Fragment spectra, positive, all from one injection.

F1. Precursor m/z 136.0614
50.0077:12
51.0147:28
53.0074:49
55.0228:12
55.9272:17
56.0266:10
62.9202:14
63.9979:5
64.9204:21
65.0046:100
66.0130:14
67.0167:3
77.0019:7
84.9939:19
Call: Ion formula probably C5H6N5+. Some main peaks are unassigned, so the spectrum may be mixed. tR 1.1 min.

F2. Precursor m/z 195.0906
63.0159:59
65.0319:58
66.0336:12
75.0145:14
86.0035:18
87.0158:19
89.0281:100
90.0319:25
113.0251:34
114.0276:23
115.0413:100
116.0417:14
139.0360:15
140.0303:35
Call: Composition C13H11N2+; not identified further. A better scan would help confirm this. Some main peaks are unassigned, so the spectrum may be mixed. tR 1.1 min.

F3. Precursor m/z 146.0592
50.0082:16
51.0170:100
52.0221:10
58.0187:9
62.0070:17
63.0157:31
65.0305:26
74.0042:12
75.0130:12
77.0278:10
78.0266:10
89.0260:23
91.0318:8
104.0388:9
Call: Composition C9H8NO+; not identified further. Some main peaks are unassigned, so the spectrum may be mixed. tR 1.1 min.

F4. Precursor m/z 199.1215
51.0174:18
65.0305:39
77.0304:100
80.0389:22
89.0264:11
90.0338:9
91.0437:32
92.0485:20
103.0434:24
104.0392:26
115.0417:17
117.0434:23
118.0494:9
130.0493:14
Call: Composition C13H15N2+; not identified further. A better scan would help confirm this. Some main peaks are unassigned, so the spectrum may be mixed. tR 1.2 min.

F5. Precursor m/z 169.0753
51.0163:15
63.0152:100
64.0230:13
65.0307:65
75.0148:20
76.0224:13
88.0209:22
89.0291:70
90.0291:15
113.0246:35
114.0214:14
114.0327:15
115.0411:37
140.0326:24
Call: Composition C11H9N2+; not identified further. A better scan would help confirm this. Some main peaks are unassigned, so the spectrum may be mixed. tR 1.0 min.

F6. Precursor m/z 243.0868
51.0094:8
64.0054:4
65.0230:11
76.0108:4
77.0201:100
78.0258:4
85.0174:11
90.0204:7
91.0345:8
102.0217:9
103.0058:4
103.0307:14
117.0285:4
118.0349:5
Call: Best structure, with high confidence: lumichrome, Cc1cc2nc3[nH]c(=O)[nH]c(=O)c3nc2cc1C (C12H10N4O2, [M+H]+). Likely class: Pteridines and derivatives. A better scan would help confirm this. tR 1.3 min.
Possible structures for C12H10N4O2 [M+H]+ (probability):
- 0.91 lumichrome, Cc1cc2nc3[nH]c(=O)[nH]c(=O)c3nc2cc1C
- 0.09 other

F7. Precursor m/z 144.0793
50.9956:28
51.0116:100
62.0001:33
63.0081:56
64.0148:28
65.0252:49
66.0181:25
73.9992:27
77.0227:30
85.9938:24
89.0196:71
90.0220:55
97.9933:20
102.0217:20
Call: Composition C10H10N+; not identified further. A better scan would help confirm this. Some main peaks are unassigned, so the spectrum may be mixed. tR 1.5 min.

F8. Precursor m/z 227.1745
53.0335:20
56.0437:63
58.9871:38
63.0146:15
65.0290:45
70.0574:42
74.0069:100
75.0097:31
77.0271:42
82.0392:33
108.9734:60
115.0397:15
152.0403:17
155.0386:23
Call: Ion formula probably C12H23N2O2+. A better scan would help confirm this. Some main peaks are unassigned, so the spectrum may be mixed. tR 1.4 min.

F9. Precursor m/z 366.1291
55.0161:57
57.0319:78 (C3H5O+)
59.0489:100 (C3H7O+)
60.0496:45
70.0287:60 (C3H4NO+)
70.0632:84
77.0355:42
78.9679:45
79.0523:86
81.0354:45
130.0658:41 (C9H8N+)
139.0815:42
262.7813:56
266.0708:42
Call: Likely n-feruloyl-3-methoxytyramine, COc1cc(C=CC(=O)NCCc2ccc(O)c(OC)c2)ccc1O or a close isomer (C19H21NO5, [M+Na]+). Another ion of the same compound would help confirm this. tR 1.5 min.

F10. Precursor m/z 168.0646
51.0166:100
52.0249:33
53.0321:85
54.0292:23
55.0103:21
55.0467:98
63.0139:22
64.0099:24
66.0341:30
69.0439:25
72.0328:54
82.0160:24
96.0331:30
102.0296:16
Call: Ion formula probably C8H10NO3+. Some main peaks are unassigned, so the spectrum may be mixed. tR 1.5 min.

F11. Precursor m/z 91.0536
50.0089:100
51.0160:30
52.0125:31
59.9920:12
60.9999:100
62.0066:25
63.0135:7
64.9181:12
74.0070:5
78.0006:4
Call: Composition C7H7+; not identified further. A better scan would help confirm this. Some main peaks are unassigned, so the spectrum may be mixed. tR 1.1 min.

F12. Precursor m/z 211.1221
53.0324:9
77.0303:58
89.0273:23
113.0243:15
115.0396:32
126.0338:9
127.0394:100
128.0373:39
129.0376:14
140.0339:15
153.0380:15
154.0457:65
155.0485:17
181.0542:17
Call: Ion formula probably C14H15N2+. A better scan would help confirm this. Some main peaks are unassigned, so the spectrum may be mixed. tR 1.3 min.

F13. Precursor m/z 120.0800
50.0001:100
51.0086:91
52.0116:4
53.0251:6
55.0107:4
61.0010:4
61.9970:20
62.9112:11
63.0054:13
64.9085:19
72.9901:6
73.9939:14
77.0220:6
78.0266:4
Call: Composition C8H10N+; not identified further. A better scan would help confirm this. Some main peaks are unassigned, so the spectrum may be mixed. tR 1.3 min.

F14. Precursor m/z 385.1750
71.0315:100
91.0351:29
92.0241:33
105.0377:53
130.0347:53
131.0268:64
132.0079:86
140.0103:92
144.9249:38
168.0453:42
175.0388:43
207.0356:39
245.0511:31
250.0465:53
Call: Composition C21H25N2O5+; not identified further. Another ion of the same compound would help confirm this. Some main peaks are unassigned, so the spectrum may be mixed. tR 1.5 min.

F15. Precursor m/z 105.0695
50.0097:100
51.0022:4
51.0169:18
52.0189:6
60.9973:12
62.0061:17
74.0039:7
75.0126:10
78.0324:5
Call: Composition C8H9+; not identified further. Some main peaks are unassigned, so the spectrum may be mixed. tR 1.4 min.

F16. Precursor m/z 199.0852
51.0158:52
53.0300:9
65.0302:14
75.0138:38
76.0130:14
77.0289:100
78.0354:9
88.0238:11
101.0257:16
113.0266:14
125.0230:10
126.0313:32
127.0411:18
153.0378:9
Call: Composition C12H11N2O+; not identified further. A better scan would help confirm this. Some main peaks are unassigned, so the spectrum may be mixed. tR 1.0 min.

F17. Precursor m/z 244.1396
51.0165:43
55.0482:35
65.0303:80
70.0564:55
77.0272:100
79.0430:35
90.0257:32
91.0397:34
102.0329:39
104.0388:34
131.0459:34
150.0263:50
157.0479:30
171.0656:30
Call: Not annotated. tR 1.6 min.

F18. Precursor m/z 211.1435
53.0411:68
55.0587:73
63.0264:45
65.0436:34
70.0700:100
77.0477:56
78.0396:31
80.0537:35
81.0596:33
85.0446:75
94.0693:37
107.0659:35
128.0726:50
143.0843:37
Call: Composition C11H19N2O2+; not identified further. A better scan would help confirm this. Some main peaks are unassigned, so the spectrum may be mixed. tR 1.2 min.

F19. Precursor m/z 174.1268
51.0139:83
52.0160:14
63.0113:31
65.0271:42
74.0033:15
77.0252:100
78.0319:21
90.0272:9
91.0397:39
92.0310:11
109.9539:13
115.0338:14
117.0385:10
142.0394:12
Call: Ion formula probably C12H16N+. Some main peaks are unassigned, so the spectrum may be mixed. tR 1.3 min.

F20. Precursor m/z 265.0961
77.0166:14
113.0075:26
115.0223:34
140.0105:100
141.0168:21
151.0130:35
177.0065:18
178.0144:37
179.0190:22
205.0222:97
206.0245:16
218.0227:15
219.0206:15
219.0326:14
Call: Composition C16H13N2O2+; not identified further. A better scan would help confirm this. Some main peaks are unassigned, so the spectrum may be mixed. tR 1.3 min.

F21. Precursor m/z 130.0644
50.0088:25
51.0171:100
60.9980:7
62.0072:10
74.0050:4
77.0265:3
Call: Ion formula probably C9H8N+. Some main peaks are unassigned, so the spectrum may be mixed. tR 1.4 min.

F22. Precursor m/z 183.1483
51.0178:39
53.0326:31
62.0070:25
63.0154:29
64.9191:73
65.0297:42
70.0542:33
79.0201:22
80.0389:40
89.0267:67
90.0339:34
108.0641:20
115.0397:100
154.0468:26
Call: Ion formula probably C10H19N2O+. A better scan would help confirm this. Some main peaks are unassigned, so the spectrum may be mixed. tR 1.1 min.

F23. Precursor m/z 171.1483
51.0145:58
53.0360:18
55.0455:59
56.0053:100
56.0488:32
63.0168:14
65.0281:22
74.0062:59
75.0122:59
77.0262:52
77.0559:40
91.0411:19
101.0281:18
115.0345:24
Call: Ion formula probably C9H19N2O+. A better scan would help confirm this. Some main peaks are unassigned, so the spectrum may be mixed. tR 1.5 min.

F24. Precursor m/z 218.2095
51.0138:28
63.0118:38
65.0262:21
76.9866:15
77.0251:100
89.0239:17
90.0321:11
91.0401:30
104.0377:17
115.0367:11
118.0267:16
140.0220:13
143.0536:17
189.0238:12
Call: Ion formula probably C12H28NO2+. A better scan would help confirm this. Some main peaks are unassigned, so the spectrum may be mixed. tR 1.3 min.

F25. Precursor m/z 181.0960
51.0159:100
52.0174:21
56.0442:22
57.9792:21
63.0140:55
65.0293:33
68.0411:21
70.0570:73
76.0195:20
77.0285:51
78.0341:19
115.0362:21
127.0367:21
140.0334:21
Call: Ion formula probably C9H13N2O2+. Another ion of the same compound would help confirm this. Some main peaks are unassigned, so the spectrum may be mixed. tR 1.1 min.

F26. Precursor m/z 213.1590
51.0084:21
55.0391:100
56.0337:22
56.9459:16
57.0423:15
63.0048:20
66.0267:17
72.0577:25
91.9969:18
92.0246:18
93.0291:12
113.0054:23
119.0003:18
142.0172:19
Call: Ion formula probably C11H21N2O2+. A better scan would help confirm this. Some main peaks are unassigned, so the spectrum may be mixed. tR 1.3 min.

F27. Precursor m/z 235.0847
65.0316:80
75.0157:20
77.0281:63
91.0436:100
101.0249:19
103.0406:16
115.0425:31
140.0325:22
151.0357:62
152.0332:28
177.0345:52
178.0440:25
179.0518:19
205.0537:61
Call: Ion formula probably C15H11N2O+. A better scan would help confirm this. Some main peaks are unassigned, so the spectrum may be mixed. tR 1.4 min.

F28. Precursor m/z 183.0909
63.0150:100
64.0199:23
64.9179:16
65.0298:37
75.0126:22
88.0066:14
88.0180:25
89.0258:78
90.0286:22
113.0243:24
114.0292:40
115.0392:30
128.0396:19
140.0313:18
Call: Ion formula probably C12H11N2+. A better scan would help confirm this. Some main peaks are unassigned, so the spectrum may be mixed. tR 1.1 min.

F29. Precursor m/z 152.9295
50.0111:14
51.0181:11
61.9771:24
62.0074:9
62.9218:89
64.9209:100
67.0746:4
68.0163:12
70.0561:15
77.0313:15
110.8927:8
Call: Likely inorganic or metal-containing ion. tR 1.2 min.

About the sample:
Organism or sample type: Antarctic bacteria
Mass spectrometer: Agilent QTOF
Preparation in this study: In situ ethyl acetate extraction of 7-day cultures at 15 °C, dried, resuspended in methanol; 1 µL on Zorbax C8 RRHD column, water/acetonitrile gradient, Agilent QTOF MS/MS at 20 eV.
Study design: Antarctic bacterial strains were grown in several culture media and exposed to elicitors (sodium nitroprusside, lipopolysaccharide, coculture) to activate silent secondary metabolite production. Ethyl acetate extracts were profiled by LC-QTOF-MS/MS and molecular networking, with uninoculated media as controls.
Sample: medium: YES; treatment: sodium nitroprusside (SNP)
Study: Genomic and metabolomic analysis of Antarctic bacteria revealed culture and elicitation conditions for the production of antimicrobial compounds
